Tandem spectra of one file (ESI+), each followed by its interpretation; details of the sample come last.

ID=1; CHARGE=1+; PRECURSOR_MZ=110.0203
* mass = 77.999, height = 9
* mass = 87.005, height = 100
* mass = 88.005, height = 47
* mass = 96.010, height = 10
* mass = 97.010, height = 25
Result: Reads as magnesium adduct ion (MgC2H4N3O+). RT 6.0 min.

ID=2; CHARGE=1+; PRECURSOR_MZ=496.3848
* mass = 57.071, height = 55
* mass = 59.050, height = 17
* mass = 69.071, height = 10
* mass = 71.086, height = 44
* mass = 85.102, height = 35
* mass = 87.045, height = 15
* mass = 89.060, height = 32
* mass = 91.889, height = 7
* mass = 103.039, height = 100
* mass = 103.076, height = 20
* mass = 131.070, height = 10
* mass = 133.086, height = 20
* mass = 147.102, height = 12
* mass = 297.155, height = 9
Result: Tentatively CCCCCCCCCCCCCOCCOCCOCCOCCOCCOCC(=O)O or a related isomer (C25H50O8, [M+NH4]+). Likely class: Carboxylic acids and derivatives. RT 6.0 min.
Structure candidates for C25H50O8 [M+NH4]+, most likely first: CCCCCCCCCCCCCOCCOCCOCCOCCOCCOCC(=O)O: 0.57; something else: 0.43
Fragment ions: 297.155 C12H25O8+; 147.102 C7H15O3+; 133.086 C6H13O3+; 131.070 C6H11O3+; 103.076 C5H11O2+; 103.039 C4H7O3+; 89.060 C4H9O2+; 87.045 C4H7O2+; 85.102 C6H13+; 71.086 C5H11+; 69.071 C5H9+; 59.050 C3H7O+; 57.071 C4H9+

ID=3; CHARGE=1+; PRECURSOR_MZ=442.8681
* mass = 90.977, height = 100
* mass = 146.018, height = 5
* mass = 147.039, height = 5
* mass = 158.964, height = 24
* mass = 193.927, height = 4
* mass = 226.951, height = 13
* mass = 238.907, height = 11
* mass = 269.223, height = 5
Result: Reads as inorganic or metal-containing ion. RT 8.3 min.

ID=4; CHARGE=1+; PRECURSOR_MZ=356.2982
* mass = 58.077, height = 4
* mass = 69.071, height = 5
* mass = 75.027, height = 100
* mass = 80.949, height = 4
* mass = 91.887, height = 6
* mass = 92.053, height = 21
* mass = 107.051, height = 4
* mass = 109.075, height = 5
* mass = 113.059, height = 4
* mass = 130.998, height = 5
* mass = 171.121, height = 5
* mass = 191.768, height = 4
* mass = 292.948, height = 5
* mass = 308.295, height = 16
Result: Tentatively N-(2-methylsulfanylethyl)octadec-9-enamide, CCCCCCCCC=CCCCCCCCC(=O)NCCSC or a related isomer (C21H41NOS, [M+H]+). RT 7.1 min.
Structure candidates for C21H41NOS [M+H]+, most likely first: N-(2-methylsulfanylethyl)octadec-9-enamide, CCCCCCCCC=CCCCCCCCC(=O)NCCSC: 0.59; something else: 0.41
Fragment ions: 308.295 C20H38NO+ (loss of CH4S); 171.121 C10H19S+; 92.053 C3H10NS+; 75.027 C3H7S+; 69.071 C5H9+

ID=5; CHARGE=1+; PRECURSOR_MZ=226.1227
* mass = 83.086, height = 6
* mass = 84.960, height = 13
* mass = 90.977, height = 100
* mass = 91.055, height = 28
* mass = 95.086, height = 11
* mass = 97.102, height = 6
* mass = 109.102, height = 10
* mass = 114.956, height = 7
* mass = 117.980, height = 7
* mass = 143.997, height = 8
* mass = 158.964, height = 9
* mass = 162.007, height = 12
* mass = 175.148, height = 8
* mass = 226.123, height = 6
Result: Tentative composition C15H16NO+. Some main peaks are unassigned, so the spectrum may be mixed. RT 4.5 min.

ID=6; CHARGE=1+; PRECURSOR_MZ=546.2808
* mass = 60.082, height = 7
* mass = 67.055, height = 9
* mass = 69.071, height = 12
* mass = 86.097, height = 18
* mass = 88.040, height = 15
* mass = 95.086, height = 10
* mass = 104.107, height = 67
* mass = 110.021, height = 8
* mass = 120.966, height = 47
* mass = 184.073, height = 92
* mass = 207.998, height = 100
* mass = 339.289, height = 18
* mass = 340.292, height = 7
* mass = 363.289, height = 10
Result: Tentative composition C24H46NNaO9P+. Another ion of the same compound would help confirm this. RT 5.3 min.
Fragment ions: 363.289 C23H39O3+; 339.289 C21H39O3+; 207.998 C3H8NNaO6P+; 110.021 C3H5NNaO2+; 104.107 C5H14NO+; 95.086 C7H11+; 88.040 C3H6NO2+; 86.097 C5H12N+; 69.071 C5H9+; 67.055 C5H7+; 60.082 C3H10N+

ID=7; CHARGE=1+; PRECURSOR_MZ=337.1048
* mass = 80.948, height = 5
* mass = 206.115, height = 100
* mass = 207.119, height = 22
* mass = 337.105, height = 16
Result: Tentative composition C18H18NaO5+. This scan alone may not settle the call. Some main peaks are unassigned, so the spectrum may be mixed. RT 5.4 min.

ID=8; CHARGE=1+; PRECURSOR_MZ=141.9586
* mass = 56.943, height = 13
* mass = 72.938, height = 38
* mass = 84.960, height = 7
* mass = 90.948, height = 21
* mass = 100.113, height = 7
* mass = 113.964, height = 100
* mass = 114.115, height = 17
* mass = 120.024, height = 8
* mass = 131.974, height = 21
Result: Reads as inorganic or metal-containing ion. RT 9.0 min.

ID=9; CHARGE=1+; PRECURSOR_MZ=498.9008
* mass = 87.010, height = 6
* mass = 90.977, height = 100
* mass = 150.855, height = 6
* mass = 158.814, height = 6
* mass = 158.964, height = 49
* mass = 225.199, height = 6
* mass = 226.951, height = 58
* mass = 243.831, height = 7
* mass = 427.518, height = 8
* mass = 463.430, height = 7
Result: Reads as salt cluster ion (C7H3O10F6Na6+). RT 8.3 min.

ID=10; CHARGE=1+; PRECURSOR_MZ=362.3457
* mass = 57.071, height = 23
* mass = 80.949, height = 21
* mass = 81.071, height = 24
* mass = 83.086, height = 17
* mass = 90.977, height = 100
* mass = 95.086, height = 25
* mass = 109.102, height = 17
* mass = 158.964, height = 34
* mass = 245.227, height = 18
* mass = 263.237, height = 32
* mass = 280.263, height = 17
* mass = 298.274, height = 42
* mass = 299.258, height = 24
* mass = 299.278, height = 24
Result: By mass alone: 109.102 C8H13+, 95.086 C7H11+, 83.086 C6H11+, 81.071 C6H9+. RT 4.7 min.

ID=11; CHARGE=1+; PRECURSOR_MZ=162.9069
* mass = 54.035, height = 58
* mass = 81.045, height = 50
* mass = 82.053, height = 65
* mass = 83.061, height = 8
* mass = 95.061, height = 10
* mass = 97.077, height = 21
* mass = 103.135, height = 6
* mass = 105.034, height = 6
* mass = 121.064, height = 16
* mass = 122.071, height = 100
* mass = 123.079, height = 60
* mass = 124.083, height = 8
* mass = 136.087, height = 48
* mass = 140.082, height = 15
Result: No confident match or formula. RT 7.4 min.

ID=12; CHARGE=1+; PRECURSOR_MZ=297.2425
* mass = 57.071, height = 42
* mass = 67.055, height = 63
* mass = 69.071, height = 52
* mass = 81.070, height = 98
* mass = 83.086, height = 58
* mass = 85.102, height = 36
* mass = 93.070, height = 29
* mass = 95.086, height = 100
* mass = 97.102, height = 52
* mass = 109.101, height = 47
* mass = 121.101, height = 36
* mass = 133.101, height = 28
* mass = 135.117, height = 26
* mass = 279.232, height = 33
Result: A weak lead: FA 18:1;O2, C18H34O4, [M+H-H2O]+. RT 4.5 min.
Fragment ions: 279.232 C18H31O2+ (loss of H2O); 135.117 C10H15+; 133.101 C10H13+; 121.101 C9H13+; 109.101 C8H13+; 97.102 C7H13+; 95.086 C7H11+; 93.070 C7H9+; 85.102 C6H13+; 83.086 C6H11+; 81.070 C6H9+; 69.071 C5H9+; 67.055 C5H7+; 57.071 C4H9+

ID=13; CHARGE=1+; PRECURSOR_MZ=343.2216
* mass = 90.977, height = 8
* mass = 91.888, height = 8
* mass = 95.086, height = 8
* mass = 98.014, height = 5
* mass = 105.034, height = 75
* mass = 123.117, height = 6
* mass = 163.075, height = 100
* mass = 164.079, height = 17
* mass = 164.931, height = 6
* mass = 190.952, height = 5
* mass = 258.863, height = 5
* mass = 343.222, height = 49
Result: By mass alone: 123.117 C9H15+, 95.086 C7H11+. RT 5.7 min.

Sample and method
Organism: Homo sapiens
Acquired on: Q Exactive
Study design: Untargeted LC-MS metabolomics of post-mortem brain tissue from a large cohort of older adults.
Sample: material: brain tissue
Project: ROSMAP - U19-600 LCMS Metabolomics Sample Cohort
